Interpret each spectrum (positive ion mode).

{"SpectrumId": "S1", "ChargeState": "1+", "SelectedIonMz": 888.7992, "peakList": [[601.5640, 100], [591.5728, 85, "C39H75O3+"], [589.5803, 79], [871.7897, 60], [615.5670, 20], [603.5754, 16], [575.5314, 11], [853.8195, 9], [587.5744, 9, "C40H75O2+"], [577.5288, 5], [605.5839, 3]]}
Assignment: Best ion formula, uncertain: C56H106NO6+. It comes off at 27.9 min.

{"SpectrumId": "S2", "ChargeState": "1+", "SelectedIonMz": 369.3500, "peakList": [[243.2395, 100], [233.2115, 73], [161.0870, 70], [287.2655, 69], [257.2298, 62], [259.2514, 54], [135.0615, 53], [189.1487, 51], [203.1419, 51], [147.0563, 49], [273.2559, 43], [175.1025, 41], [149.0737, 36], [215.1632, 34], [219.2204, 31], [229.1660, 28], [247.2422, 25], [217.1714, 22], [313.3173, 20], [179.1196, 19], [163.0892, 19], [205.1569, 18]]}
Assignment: Ion formula C27H45+; adduct and structure open. A better scan would help confirm this. Some main peaks are unassigned, so the spectrum may be mixed. It comes off at 27.8 min.

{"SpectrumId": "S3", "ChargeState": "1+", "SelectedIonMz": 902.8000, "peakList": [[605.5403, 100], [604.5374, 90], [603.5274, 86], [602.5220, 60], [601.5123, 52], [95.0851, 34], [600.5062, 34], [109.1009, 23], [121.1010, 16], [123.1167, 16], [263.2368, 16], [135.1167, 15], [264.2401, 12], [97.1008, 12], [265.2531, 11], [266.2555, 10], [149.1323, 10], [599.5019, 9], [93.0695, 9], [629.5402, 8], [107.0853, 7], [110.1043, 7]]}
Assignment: Low-mass fragments fit 149.1323 C11H17+, 135.1167 C10H15+, 123.1167 C9H15+, 121.1010 C9H13+, 109.1009 C8H13+, 107.0853 C8H11+, 97.1008 C7H13+, 95.0851 C7H11+, 93.0695 C7H9+. It comes off at 27.7 min.

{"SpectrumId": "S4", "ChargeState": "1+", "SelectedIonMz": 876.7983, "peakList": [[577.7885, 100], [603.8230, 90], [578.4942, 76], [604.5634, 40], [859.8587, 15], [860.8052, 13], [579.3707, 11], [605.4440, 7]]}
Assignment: Best ion formula, uncertain: C55H106NO6+. Some main peaks are unassigned, so the spectrum may be mixed. It comes off at 27.9 min.

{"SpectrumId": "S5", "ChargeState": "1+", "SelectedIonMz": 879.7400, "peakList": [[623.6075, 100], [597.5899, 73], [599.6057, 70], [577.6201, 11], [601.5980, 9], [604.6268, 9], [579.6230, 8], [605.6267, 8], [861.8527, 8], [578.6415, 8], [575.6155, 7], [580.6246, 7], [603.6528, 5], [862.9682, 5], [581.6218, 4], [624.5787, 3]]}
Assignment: Ion formula C55H100NaO6+; adduct and structure open. A better scan would help confirm this. It comes off at 27.6 min.

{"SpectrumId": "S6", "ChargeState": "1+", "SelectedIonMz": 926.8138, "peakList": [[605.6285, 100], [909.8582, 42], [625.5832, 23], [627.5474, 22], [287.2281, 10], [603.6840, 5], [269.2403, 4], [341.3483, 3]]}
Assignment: Best ion formula, uncertain: C59H108NO6+. It comes off at 27.9 min.

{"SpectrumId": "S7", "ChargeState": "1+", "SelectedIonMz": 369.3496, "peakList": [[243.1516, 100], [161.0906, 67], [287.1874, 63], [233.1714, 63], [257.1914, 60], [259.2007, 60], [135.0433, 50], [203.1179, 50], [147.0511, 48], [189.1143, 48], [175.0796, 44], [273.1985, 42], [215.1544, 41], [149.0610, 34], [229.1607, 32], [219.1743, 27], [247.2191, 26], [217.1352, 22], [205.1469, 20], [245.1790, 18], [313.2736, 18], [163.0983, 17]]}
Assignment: Ion formula C27H45+; adduct and structure open. A better scan would help confirm this. Some main peaks are unassigned, so the spectrum may be mixed. It comes off at 27.7 min.

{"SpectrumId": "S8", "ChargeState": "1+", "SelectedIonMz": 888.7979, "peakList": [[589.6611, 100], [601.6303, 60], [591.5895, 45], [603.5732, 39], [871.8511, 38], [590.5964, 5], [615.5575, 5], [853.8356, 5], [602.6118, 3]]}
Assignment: Best ion formula, uncertain: C56H106NO6+. It comes off at 27.7 min.

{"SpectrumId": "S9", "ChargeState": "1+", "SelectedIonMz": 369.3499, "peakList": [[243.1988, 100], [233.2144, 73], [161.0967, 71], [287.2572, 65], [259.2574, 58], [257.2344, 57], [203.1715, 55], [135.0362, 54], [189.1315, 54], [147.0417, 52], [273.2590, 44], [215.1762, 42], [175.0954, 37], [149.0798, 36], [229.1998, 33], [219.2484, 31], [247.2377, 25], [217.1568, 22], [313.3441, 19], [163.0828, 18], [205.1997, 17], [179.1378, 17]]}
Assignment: Ion formula C27H45+; adduct and structure open. A better scan would help confirm this. Some main peaks are unassigned, so the spectrum may be mixed. It comes off at 28.0 min.

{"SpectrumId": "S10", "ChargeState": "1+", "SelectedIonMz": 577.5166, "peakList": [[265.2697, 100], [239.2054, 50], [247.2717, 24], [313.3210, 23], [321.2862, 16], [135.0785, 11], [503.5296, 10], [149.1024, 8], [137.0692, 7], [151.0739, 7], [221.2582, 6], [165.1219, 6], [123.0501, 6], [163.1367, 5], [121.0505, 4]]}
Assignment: Ion formula C37H69O4+; adduct and structure open. A better scan would help confirm this. Some main peaks are unassigned, so the spectrum may be mixed. It comes off at 28.0 min.

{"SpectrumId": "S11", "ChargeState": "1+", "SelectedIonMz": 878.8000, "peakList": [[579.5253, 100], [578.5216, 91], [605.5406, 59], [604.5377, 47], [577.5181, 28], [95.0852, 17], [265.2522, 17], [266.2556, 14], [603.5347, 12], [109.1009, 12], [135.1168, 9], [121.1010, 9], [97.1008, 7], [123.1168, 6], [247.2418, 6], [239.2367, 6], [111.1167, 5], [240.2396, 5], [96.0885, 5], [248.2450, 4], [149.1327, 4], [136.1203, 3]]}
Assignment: Low-mass fragments fit 135.1168 C10H15+, 123.1168 C9H15+, 121.1010 C9H13+, 111.1167 C8H15+, 109.1009 C8H13+, 97.1008 C7H13+, 95.0852 C7H11+. It comes off at 27.9 min.

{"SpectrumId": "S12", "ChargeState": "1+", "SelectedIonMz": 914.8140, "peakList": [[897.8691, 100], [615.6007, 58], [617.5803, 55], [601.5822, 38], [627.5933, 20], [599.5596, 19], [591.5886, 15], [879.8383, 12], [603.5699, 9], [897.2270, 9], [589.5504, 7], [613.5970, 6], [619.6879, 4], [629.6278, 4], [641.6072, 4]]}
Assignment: Best ion formula, uncertain: C58H108NO6+. It comes off at 27.9 min.

{"SpectrumId": "S13", "ChargeState": "1+", "SelectedIonMz": 902.8127, "peakList": [[603.6094, 100, "C41H79O2+"], [601.7227, 33], [885.8318, 25], [605.5815, 22], [629.5980, 5]]}
Assignment: Best ion formula, uncertain: C57H108NO6+. It comes off at 28.0 min.

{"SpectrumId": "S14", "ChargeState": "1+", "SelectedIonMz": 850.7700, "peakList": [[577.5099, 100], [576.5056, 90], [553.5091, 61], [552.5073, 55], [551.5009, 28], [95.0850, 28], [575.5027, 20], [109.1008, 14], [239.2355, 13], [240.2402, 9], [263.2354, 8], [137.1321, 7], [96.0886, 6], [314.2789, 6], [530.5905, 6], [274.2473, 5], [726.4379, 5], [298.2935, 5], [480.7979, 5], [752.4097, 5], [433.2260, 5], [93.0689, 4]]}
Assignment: Best ion formula, uncertain: C53H102NO6+. The selected precursor is its M+2 isotope peak. It comes off at 27.7 min.

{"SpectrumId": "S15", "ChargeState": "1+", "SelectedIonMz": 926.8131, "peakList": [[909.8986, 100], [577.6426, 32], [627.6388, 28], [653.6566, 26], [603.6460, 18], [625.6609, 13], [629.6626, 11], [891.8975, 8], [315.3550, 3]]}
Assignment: Best ion formula, uncertain: C59H108NO6+. Some main peaks are unassigned, so the spectrum may be mixed. It comes off at 27.8 min.

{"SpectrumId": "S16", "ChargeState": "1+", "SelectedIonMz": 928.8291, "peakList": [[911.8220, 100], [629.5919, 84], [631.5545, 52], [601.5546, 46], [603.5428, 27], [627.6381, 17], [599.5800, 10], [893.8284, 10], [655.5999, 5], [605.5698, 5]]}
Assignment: Best ion formula, uncertain: C59H110NO6+. It comes off at 28.1 min.

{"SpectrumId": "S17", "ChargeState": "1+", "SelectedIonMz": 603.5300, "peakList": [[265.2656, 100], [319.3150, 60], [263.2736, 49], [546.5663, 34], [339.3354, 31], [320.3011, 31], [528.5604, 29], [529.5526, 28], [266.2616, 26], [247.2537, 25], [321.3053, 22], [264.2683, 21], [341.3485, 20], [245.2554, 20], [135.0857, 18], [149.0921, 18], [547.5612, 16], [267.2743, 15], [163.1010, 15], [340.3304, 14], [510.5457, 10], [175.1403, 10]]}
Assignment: Best ion formula, uncertain: C39H71O4+. A better scan would help confirm this. Some main peaks are unassigned, so the spectrum may be mixed. It comes off at 27.7 min.

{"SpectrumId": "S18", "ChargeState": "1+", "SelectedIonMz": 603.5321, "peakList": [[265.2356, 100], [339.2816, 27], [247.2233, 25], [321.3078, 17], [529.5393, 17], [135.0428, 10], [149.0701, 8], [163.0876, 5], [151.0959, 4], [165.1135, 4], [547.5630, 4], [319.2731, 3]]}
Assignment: Ion formula C39H71O4+; adduct and structure open. A better scan would help confirm this. Some main peaks are unassigned, so the spectrum may be mixed. It comes off at 28.0 min.

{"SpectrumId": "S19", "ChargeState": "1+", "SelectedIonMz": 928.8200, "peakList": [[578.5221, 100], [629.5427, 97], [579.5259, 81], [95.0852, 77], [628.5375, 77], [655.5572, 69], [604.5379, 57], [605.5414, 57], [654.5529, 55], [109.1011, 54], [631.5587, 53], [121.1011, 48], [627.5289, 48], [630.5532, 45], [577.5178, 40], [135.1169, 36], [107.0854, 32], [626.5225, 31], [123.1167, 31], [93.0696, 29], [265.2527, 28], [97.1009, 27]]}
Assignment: Ion formula C59H108NO6+; adduct and structure open. The selected precursor is its M+2 isotope peak. It comes off at 27.8 min.

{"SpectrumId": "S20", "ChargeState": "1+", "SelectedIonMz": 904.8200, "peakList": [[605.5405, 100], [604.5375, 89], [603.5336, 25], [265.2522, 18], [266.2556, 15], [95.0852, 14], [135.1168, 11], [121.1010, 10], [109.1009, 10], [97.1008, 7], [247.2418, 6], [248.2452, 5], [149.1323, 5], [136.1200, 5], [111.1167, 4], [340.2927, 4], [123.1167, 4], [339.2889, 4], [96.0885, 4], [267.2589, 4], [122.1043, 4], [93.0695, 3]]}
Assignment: Ion formula C57H108NO6+; adduct and structure open. The selected precursor is its M+2 isotope peak. It comes off at 27.9 min.

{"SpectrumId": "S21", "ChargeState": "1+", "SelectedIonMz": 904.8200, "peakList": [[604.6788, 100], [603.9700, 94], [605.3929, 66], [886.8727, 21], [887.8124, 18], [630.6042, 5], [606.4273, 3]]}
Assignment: Best ion formula, uncertain: C57H108NO6+. The selected precursor is its M+2 isotope peak. It comes off at 28.0 min.

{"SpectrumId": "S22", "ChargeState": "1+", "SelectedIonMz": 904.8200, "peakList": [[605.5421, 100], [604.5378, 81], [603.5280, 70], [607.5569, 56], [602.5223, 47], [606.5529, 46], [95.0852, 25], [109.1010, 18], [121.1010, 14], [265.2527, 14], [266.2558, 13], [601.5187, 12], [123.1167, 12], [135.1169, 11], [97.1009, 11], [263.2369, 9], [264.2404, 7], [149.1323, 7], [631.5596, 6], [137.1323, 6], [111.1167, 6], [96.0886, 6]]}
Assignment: Ion formula C57H108NO6+; adduct and structure open. The selected precursor is its M+2 isotope peak. It comes off at 28.1 min.

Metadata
Source: Homo sapiens
Acquired on: LTQ Velos ETD
Material: blood plasma
Method: LC-MS/MS lipidomics positive mode
Clinical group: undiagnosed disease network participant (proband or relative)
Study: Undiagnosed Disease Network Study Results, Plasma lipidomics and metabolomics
